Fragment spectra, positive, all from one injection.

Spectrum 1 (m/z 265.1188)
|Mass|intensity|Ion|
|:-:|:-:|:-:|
|55.0550|34|C4H7+|
|57.0707|34|C4H9+|
|67.0548|72|C5H7+|
|69.0706|47|C5H9+|
|71.0498|32|C4H7O+|
|71.0860|40|C5H11+|
|79.0549|43|C6H7+|
|81.0704|100|C6H9+|
|83.0498|27|C5H7O+|
|83.0862|27|C6H11+|
|85.0654|36|C5H9O+|
|91.0546|44|C7H7+|
|93.0703|93|C7H9+|
|95.0496|55|C6H7O+|
|95.0860|76|C7H11+|
|97.0652|38|C6H9O+|
|99.0446|53|C5H7O2+|
|105.0703|37|C8H9+|
|107.0857|71|C8H11+|
|109.0652|53|C7H9O+|
|109.1015|47|C8H13+|
|119.0860|56|C9H11+|
|121.0650|28|C8H9O+|
|121.1013|53||
|123.0807|41|C8H11O+|
|133.1015|35|C10H13+|
|135.0807|44|C9H11O+|
|135.1171|30|C10H15+|
|137.0964|29|C9H13O+|
|145.1012|37|C11H13+|
|149.0963|37|C10H13O+|
|159.1163|38|C12H15+|
|161.0965|29|C11H13O+|
|205.1227|35||
|247.1324|50||
|247.1674|36||
Annotation?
Ion formula C13H17N2O4+; adduct and structure open. This scan alone may not settle the call. RT = 387 s

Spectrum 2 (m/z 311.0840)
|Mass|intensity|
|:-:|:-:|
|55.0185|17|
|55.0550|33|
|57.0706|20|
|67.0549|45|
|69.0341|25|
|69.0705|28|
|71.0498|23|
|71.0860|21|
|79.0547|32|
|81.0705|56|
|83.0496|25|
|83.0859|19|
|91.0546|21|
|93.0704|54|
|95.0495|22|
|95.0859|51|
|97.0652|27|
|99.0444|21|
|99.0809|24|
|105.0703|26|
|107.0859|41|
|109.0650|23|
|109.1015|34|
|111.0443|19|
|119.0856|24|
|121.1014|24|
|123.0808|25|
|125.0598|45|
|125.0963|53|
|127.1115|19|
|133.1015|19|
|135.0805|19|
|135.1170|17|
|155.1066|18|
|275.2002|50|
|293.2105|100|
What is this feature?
Low-mass fragments fit 119.0856 C9H11+, 109.1015 C8H13+, 107.0859 C8H11+, 105.0703 C8H9+, 95.0859 C7H11+, 93.0704 C7H9+, 91.0546 C7H7+, 83.0859 C6H11+, 81.0705 C6H9+, 79.0547 C6H7+, 71.0860 C5H11+, 71.0498 C4H7O+, 69.0705 C5H9+, 69.0341 C4H5O+, 67.0549 C5H7+, 57.0706 C4H9+, 55.0550 C4H7+, 55.0185 C3H3O+. Often a marker: 91.0546 (benzyl or tropylium); isomers are possible. RT = 387 s

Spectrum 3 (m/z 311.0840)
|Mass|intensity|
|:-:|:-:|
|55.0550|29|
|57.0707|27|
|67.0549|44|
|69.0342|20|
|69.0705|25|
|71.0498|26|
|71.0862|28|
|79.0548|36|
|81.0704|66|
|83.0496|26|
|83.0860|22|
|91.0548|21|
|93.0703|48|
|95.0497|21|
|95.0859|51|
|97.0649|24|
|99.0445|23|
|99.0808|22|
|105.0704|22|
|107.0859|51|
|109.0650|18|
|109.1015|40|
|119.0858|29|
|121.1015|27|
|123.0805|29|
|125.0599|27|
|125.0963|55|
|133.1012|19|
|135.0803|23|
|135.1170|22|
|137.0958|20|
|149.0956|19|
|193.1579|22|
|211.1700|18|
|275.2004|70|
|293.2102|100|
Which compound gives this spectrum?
Low-mass fragments fit 119.0858 C9H11+, 109.1015 C8H13+, 107.0859 C8H11+, 105.0704 C8H9+, 95.0859 C7H11+, 93.0703 C7H9+, 91.0548 C7H7+, 83.0860 C6H11+, 81.0704 C6H9+, 79.0548 C6H7+, 71.0862 C5H11+, 71.0498 C4H7O+, 69.0705 C5H9+, 69.0342 C4H5O+, 67.0549 C5H7+, 57.0707 C4H9+, 55.0550 C4H7+. Often a marker: 91.0548 (benzyl or tropylium); isomers are possible. RT = 387 s

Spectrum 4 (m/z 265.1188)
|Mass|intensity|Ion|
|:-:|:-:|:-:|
|55.0551|32|C4H7+|
|57.0706|41|C4H9+|
|67.0549|55|C5H7+|
|69.0705|44|C5H9+|
|71.0496|33|C4H7O+|
|71.0862|29|C5H11+|
|79.0548|38|C6H7+|
|81.0704|82|C6H9+|
|83.0496|28|C5H7O+|
|83.0861|23|C6H11+|
|85.0654|34|C5H9O+|
|91.0546|37|C7H7+|
|93.0703|100|C7H9+|
|95.0496|41|C6H7O+|
|95.0860|89|C7H11+|
|97.0651|34|C6H9O+|
|97.1016|25|C7H13+|
|99.0444|58|C5H7O2+|
|105.0702|39|C8H9+|
|107.0858|54|C8H11+|
|109.0651|35|C7H9O+|
|109.1014|32|C8H13+|
|119.0858|43|C9H11+|
|121.0653|26|C8H9O+|
|121.1013|71||
|123.0807|36|C8H11O+|
|133.1012|30|C10H13+|
|135.0805|34|C9H11O+|
|135.1169|33|C10H15+|
|145.1018|25|C11H13+|
|147.0808|23|C10H11O+|
|161.0965|25|C11H13O+|
|205.1223|42||
|207.1017|23|C12H15O3+|
|247.1329|48||
|247.1684|32||
Best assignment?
Ion formula C13H17N2O4+; adduct and structure open. This scan alone may not settle the call. RT = 387 s

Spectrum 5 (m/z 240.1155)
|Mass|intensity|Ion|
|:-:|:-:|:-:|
|55.0186|11|C3H3O+|
|55.0550|34|C4H7+|
|56.9655|23||
|57.0706|70|C4H9+|
|58.0658|92|C3H8N+|
|59.0499|62|C3H7O+|
|60.0533|26||
|67.0549|26|C5H7+|
|68.0584|12||
|69.0705|42|C5H9+|
|70.0656|34|C4H8N+|
|71.0864|24|C5H11+|
|81.0703|40|C6H9+|
|83.0861|20|C6H11+|
|85.1018|13|C6H13+|
|93.0703|13|C7H9+|
|95.0500|15|C6H7O+|
|95.0858|53|C7H11+|
|96.0892|25||
|105.0336|100|C7H5O+|
|106.0310|14||
|106.0369|82||
|109.1011|19|C8H13+|
|112.1198|15||
|121.1009|14||
|154.0950|15||
|154.1225|17|C9H16NO+|
|163.0751|32||
|164.0784|80||
|212.2095|23||
|222.1196|19||
|222.1511|30||
What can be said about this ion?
Likely formula C13H18ClNO ([M+H]+, ion C13H19ClNO+). This scan alone may not settle the call. RT = 387 s.
Candidates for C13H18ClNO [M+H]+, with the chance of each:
24% N-(6-chlorohexyl)benzamide, O=C(NCCCCCCCl)c1ccccc1
7% N-butyl-N-(2-chloroethyl)benzamide, CCCCN(CCCl)C(=O)c1ccccc1
69% other

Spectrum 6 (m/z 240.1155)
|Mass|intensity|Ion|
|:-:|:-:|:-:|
|53.0393|15|C4H5+|
|55.0550|31|C4H7+|
|56.9655|34||
|57.0706|53|C4H9+|
|58.0658|83|C3H8N+|
|59.0498|56|C3H7O+|
|66.9536|12||
|67.0550|38|C5H7+|
|69.0706|24|C5H9+|
|70.0659|17|C4H8N+|
|71.0862|24|C5H11+|
|81.0340|13|C5H5O+|
|81.0704|36|C6H9+|
|82.0739|20||
|83.0862|17|C6H11+|
|85.1016|14|C6H13+|
|86.0605|15|C4H8NO+|
|91.0549|16|C7H7+|
|95.0493|21|C6H7O+|
|95.0859|29|C7H11+|
|96.0529|13||
|97.1013|13|C7H13+|
|105.0341|100|C7H5O+|
|106.0374|77||
|109.1017|19|C8H13+|
|110.1048|17||
|119.0858|12|C9H11+|
|124.0840|15||
|143.9537|13||
|152.9979|12||
|163.0752|23||
|164.0787|81||
|212.2086|14||
|222.1496|27||
|222.1900|13||
Annotation?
Likely formula C13H18ClNO ([M+H]+, ion C13H19ClNO+). This scan alone may not settle the call. RT = 388 s.
Candidates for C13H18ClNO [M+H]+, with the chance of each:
24% N-(6-chlorohexyl)benzamide, O=C(NCCCCCCCl)c1ccccc1
7% N-butyl-N-(2-chloroethyl)benzamide, CCCCN(CCCl)C(=O)c1ccccc1
69% other

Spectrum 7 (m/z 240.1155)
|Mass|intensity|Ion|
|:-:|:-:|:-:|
|55.0551|31|C4H7+|
|56.9656|13||
|57.0707|33|C4H9+|
|58.0659|100|C3H8N+|
|59.0498|48|C3H7O+|
|67.0549|46|C5H7+|
|68.0581|18||
|69.0705|24|C5H9+|
|70.0376|12||
|70.0657|31|C4H8N+|
|71.0498|12|C4H7O+|
|71.0862|18|C5H11+|
|79.0548|12|C6H7+|
|81.0702|34|C6H9+|
|82.0738|22||
|83.0861|23|C6H11+|
|84.0891|13||
|85.0652|13|C5H9O+|
|93.0699|16|C7H9+|
|95.0499|12|C6H7O+|
|95.0861|49|C7H11+|
|96.0893|32||
|97.1013|15|C7H13+|
|105.0341|72|C7H5O+|
|105.0709|12|C8H9+|
|106.0371|72||
|109.1013|20|C8H13+|
|121.9171|14||
|123.1165|17|C9H15+|
|127.0126|15||
|163.0755|15||
|164.0787|76||
|172.9518|12||
|212.2094|59||
|222.1193|19||
|222.1482|24||
Best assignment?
Likely formula C13H18ClNO ([M+H]+, ion C13H19ClNO+). This scan alone may not settle the call. RT = 386 s.
Candidates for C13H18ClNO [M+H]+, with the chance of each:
24% N-(6-chlorohexyl)benzamide, O=C(NCCCCCCCl)c1ccccc1
7% N-butyl-N-(2-chloroethyl)benzamide, CCCCN(CCCl)C(=O)c1ccccc1
69% other

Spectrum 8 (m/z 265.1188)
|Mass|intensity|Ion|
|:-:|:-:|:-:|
|55.0551|52|C4H7+|
|57.0706|41|C4H9+|
|67.0549|66|C5H7+|
|69.0705|56|C5H9+|
|71.0497|46|C4H7O+|
|71.0861|26|C5H11+|
|79.0548|53|C6H7+|
|81.0704|100|C6H9+|
|83.0498|34|C5H7O+|
|83.0860|38|C6H11+|
|85.0653|47|C5H9O+|
|91.0546|37|C7H7+|
|93.0704|86|C7H9+|
|95.0497|43|C6H7O+|
|95.0859|85|C7H11+|
|97.0650|35|C6H9O+|
|99.0445|47|C5H7O2+|
|105.0702|48|C8H9+|
|107.0858|76|C8H11+|
|109.0652|42|C7H9O+|
|109.1016|51|C8H13+|
|119.0855|40|C9H11+|
|121.0651|31|C8H9O+|
|121.1012|69||
|123.0810|39|C8H11O+|
|135.0807|32|C9H11O+|
|135.1175|32|C10H15+|
|145.1010|29|C11H13+|
|147.0805|28|C10H11O+|
|149.0962|44|C10H13O+|
|159.1169|37|C12H15+|
|205.1228|34||
|207.1012|26|C12H15O3+|
|247.1321|46||
|247.1698|34||
|247.2421|26||
What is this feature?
Ion formula C13H17N2O4+; adduct and structure open. This scan alone may not settle the call. RT = 388 s

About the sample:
Source given for the study: chemicals
Acquired on: Q Exactive Plus
This injection: material: carnitine; dose: 100 uM; time: 10080 min; setting: Bench surface
Study: Swabbing Project Massive Documents data
